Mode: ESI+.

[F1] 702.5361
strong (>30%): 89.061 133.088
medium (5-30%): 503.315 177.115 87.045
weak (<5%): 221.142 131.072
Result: Best ion formula, uncertain: C35H76NO12+. RT 12.7 min.

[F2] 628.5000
strong (>30%): 89.060 [C4H9O2+] 133.086 [C6H13O3+] 415.254 [C18H39O10+]
medium (5-30%): 177.112 [C8H17O4+] 87.044 [C4H7O2+]
weak (<5%): 371.228 221.139 327.202
Result: [M+NH4]+ of C32H66O10; a weak lead is CCCCCCCCCCCCCCOCCOCCOCCOCCOCCOCCOCCOCCOCCO or something close to it. Likely class: Organooxygen compounds. RT 12.6 min.
Possible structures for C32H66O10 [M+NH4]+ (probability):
- CCCCCCCCCCCCCCOCCOCCOCCOCCOCCOCCOCCOCCOCCO: 66%
- something else: 34%

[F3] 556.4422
strong (>30%): 89.059 [C4H9O2+] 133.086 [C6H13O3+] 371.228 [C16H35O9+]
medium (5-30%): 177.112 [C8H17O4+]
weak (<5%): 87.044 [C4H7O2+] 283.175 [C12H27O7+] 327.202 [C14H31O8+]
Result: Likely Octaethylene glycol monododecyl ether, CCCCCCCCCCCCOCCOCCOCCOCCOCCOCCOCCOCCO or a close isomer (C28H58O9, [M+NH4]+). Likely class: Organooxygen compounds. RT 12.6 min.
Possible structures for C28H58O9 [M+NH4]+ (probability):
- Octaethylene glycol monododecyl ether, CCCCCCCCCCCCOCCOCCOCCOCCOCCOCCOCCOCCO: 71%
- something else: 29%

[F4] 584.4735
strong (>30%): 89.059 [C4H9O2+] 133.086 [C6H13O3+] 371.227 [C16H35O9+]
medium (5-30%): 177.112 [C8H17O4+]
weak (<5%): 87.044 [C4H7O2+] 283.175 [C12H27O7+] 327.201 [C14H31O8+]
Result: [M+NH4]+ of C30H62O9; a weak lead is CCCCCCCCCCCCCCOCCOCCOCCOCCOCCOCCOCCOCCO or something close to it. Likely class: Organooxygen compounds. RT 12.7 min.
Possible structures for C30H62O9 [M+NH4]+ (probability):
- CCCCCCCCCCCCCCOCCOCCOCCOCCOCCOCCOCCOCCO: 60%
- something else: 40%

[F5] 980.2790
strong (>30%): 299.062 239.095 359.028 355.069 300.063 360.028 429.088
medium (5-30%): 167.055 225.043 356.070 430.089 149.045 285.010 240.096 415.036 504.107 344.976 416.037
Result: Likely siloxane background ion. RT 12.7 min.

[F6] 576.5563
strong (>30%): 195.122 [C8H19O5+] 89.059
medium (5-30%): 133.086 177.112 151.096 [C6H15O4+]
Result: Ion C34H74NO5+, likely [M+NH4]+ of C34H70O5; structure open. RT 12.7 min.
Possible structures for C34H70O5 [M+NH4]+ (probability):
- CCCCCCCCCCCCCCCCCCCCCCCCCCOCCOCCOCCOCCO (in silico): 17%
- CCCCCCCCCCCCCOCCOCCOCCOCCOCCCCCCCCCCCCC: 7%
- something else: 76%

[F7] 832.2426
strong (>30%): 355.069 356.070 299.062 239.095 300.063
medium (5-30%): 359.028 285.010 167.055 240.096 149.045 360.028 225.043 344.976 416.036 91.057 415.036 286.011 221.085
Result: Likely siloxane background ion. RT 12.7 min.

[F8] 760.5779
strong (>30%): 89.059 [C4H9O2+] 133.086 [C6H13O3+] 547.331 [C24H51O13+]
medium (5-30%): 177.112 [C8H17O4+] 87.044 [C4H7O2+] 760.575 [C38H82NO13+ precursor] 221.138 [C10H21O5+] 131.070 [C6H11O3+]
weak (<5%): 503.303 283.176 309.191 327.201 265.164 175.096
Result: Ion C38H82NO13+, likely [M+NH4]+ of C38H78O13; structure open. Likely class: Organooxygen compounds. RT 12.8 min.
Possible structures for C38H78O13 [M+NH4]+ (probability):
- CCCCCCCCCCCCCCOCCOCCOCCOCCOCCOCCOCCOCCOCCOCCOCCOCCO: 36%
- CCCCCCCCCCCCC(C)OCCOCCOCCOCCOCCOCCOCCOCCOCCOCCOCCOCCO (in silico): 3%
- something else: 61%

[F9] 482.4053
strong (>30%): 89.060 283.175 [C12H27O7+] 133.086
medium (5-30%): 177.112 195.122 [C8H19O5+]
weak (<5%): 239.149 [C10H23O6+]
Result: Ion C25H56NO7+, likely [M+NH4]+ of C25H52O7; structure open. Likely class: Organooxygen compounds. RT 12.7 min.
Possible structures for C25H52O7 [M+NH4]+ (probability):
- CCCCCCCCCCCCCOCCOCCOCCOCCOCCOCCO: 27%
- CCCCCCCCCCCC(C)OCCOCCOCCOCCOCCOCCO (in silico): 8%
- something else: 65%

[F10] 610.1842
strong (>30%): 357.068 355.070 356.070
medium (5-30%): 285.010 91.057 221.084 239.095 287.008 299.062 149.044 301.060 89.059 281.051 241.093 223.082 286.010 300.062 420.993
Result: Low-mass fragments fit 149.044 C5H9O5+, 89.059 C4H9O2+. Possible markers: 89.059 (polyethylene glycol unit). No confident formula. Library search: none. RT 12.6 min.

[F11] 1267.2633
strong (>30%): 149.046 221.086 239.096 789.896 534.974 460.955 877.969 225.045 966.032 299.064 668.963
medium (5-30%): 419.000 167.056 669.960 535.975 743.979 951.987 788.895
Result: Low-mass fragments fit 167.056 C6H7N4O2+, 149.046 C6H5N4O+. No confident formula. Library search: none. RT 12.7 min.

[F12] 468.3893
strong (>30%): 89.060 283.175 [C12H27O7+] 133.086
medium (5-30%): 177.112 239.149 [C10H23O6+] 195.122 [C8H19O5+]
Result: Ion C24H54NO7+, likely [M+NH4]+ of C24H50O7; structure open. Likely class: Organooxygen compounds. RT 12.7 min.
Possible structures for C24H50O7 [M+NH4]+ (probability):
- Hexaethylene glycol monododecyl ether, CCCCCCCCCCCCOCCOCCOCCOCCOCCOCCO: 38%
- CCCCCCCCCCC(C)OCCOCCOCCOCCOCCOCCO (in silico): 5%
- something else: 57%

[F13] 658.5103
strong (>30%): 89.059 [C4H9O2+] 133.086 [C6H13O3+] 459.279 [C20H43O11+]
medium (5-30%): 177.112 [C8H17O4+] 87.044 [C4H7O2+]
weak (<5%): 221.138 658.508 [C33H72NO11+ precursor]
Result: Ion C33H72NO11+, likely [M+NH4]+ of C33H68O11; structure open. Likely class: Organooxygen compounds. RT 12.7 min.
Possible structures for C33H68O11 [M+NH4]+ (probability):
- C13-Alcohol-10-ethoxylate, CCCCCCCCCCCCCOCCOCCOCCOCCOCCOCCOCCOCCOCCOCCO: 23%
- CCCCCCCCCCCC(C)OCCOCCOCCOCCOCCOCCOCCOCCOCCOCCO: 20%
- CC(C)CCCCCCCCCCOCCOCCOCCOCCOCCOCCOCCOCCOCCOCCO: 5%
- something else: 52%

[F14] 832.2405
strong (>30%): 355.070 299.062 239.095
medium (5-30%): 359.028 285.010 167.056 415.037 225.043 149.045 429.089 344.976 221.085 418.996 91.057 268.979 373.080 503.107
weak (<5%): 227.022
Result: Likely siloxane background ion. RT 12.8 min.

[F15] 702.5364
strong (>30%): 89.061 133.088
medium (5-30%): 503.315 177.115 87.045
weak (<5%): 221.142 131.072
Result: Best ion formula, uncertain: C35H76NO12+. RT 12.6 min.

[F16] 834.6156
strong (>30%): 89.059 [C4H9O2+] 133.086 [C6H13O3+] 355.070 635.386
medium (5-30%): 357.068 299.062 177.112 [C8H17O4+] 356.071 221.085 834.615 [C41H88NO15+ precursor] 149.045 [C5H9O5+] 239.095 300.063 285.010 301.060 281.051 226.952 225.043
Result: Ion C41H88NO15+, likely [M+NH4]+ of C41H84O15; structure open. Likely class: Organooxygen compounds. A better scan would help confirm this. RT 12.7 min.
Possible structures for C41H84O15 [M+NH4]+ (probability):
- CCCCCCCCCCCCCOCCOCCOCCOCCOCCOCCOCCOCCOCCOCCOCCOCCOCCOCCO: 35%
- CC(C)CCCCCCCCCCOCCOCCOCCOCCOCCOCCOCCOCCOCCOCCOCCOCCOCCOCCO: 3%
- something else: 62%

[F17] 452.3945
strong (>30%): 89.059 239.149 [C10H23O6+] 133.086
medium (5-30%): 177.112 195.122 [C8H19O5+] 151.096 [C6H15O4+]
Result: Likely CCCCCCCCCCCCCCOCCOCCOCCOCCOCCO or a close isomer (C24H50O6, [M+NH4]+). Likely class: Organooxygen compounds. RT 12.8 min.
Possible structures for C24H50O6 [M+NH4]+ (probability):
- CCCCCCCCCCCCCCOCCOCCOCCOCCOCCO: 75%
- something else: 25%

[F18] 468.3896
strong (>30%): 89.060 133.086 283.175 [C12H27O7+]
medium (5-30%): 177.112 239.149 [C10H23O6+]
weak (<5%): 195.123 [C8H19O5+]
Result: Ion C24H54NO7+, likely [M+NH4]+ of C24H50O7; structure open. Likely class: Organooxygen compounds. RT 12.7 min.
Possible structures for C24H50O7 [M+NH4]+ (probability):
- Hexaethylene glycol monododecyl ether, CCCCCCCCCCCCOCCOCCOCCOCCOCCOCCO: 38%
- CCCCCCCCCCC(C)OCCOCCOCCOCCOCCOCCO (in silico): 5%
- something else: 57%

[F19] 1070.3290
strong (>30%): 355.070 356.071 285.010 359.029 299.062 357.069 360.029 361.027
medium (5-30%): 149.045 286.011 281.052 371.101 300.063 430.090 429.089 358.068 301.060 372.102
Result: Low-mass fragments fit 149.045 C5H9O5+. No confident formula. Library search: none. RT 12.7 min.

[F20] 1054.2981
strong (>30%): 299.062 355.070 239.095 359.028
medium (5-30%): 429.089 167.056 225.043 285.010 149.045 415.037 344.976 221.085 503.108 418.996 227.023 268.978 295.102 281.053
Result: Likely siloxane background ion. RT 12.8 min.

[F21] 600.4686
strong (>30%): 89.059 [C4H9O2+] 133.086 [C6H13O3+] 415.253 [C18H39O10+]
medium (5-30%): 177.112 [C8H17O4+] 87.044 [C4H7O2+]
weak (<5%): 221.138 371.227
Result: Likely Polidocanol, CCCCCCCCCCCCOCCOCCOCCOCCOCCOCCOCCOCCOCCO or a close isomer (C30H62O10, [M+NH4]+). Likely class: Organooxygen compounds. RT 12.6 min.
Possible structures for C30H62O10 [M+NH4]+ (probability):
- Polidocanol, CCCCCCCCCCCCOCCOCCOCCOCCOCCOCCOCCOCCOCCO: 86%
- something else: 14%

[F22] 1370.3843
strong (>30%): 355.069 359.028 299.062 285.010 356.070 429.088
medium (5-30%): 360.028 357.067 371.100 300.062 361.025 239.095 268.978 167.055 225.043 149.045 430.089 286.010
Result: Likely siloxane background ion. RT 12.6 min.

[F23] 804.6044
strong (>30%): 89.059 [C4H9O2+] 133.086 [C6H13O3+] 591.360
medium (5-30%): 177.112 [C8H17O4+] 804.608 [C40H86NO14+ precursor] 87.044 [C4H7O2+] 131.070 [C6H11O3+] 221.139 [C10H21O5+]
weak (<5%): 175.096 309.191
Result: Best ion formula, uncertain: C40H86NO14+. Likely class: Organooxygen compounds. RT 12.6 min.
Possible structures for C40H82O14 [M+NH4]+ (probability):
- CCCCCCCCCCCCCCOCCOCCOCCOCCOCCOCCOCCOCCOCCOCCOCCOCCOCCO: 42%
- something else: 58%

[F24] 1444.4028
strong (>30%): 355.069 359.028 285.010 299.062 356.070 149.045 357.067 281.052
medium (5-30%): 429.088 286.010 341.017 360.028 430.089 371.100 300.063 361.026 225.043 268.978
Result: Low-mass fragments fit 149.045 C5H9O5+. No confident formula. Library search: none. RT 12.7 min.

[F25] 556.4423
strong (>30%): 89.059 [C4H9O2+] 133.085 [C6H13O3+]
medium (5-30%): 372.231 371.227 [C16H35O9+] 134.089 90.063 177.112 [C8H17O4+]
weak (<5%): 87.044 [C4H7O2+] 178.115 283.175
Result: Likely Octaethylene glycol monododecyl ether, CCCCCCCCCCCCOCCOCCOCCOCCOCCOCCOCCOCCO or a close isomer (C28H58O9, [M+NH4]+). Likely class: Organooxygen compounds. RT 12.8 min.
Possible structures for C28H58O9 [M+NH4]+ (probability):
- Octaethylene glycol monododecyl ether, CCCCCCCCCCCCOCCOCCOCCOCCOCCOCCOCCOCCO: 73%
- something else: 27%

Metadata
Species: Amycolatopsis japonicum
MS platform: Orbitrap ID-X
Preparation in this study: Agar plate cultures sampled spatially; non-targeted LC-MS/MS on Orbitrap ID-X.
Setting: agar plate
Data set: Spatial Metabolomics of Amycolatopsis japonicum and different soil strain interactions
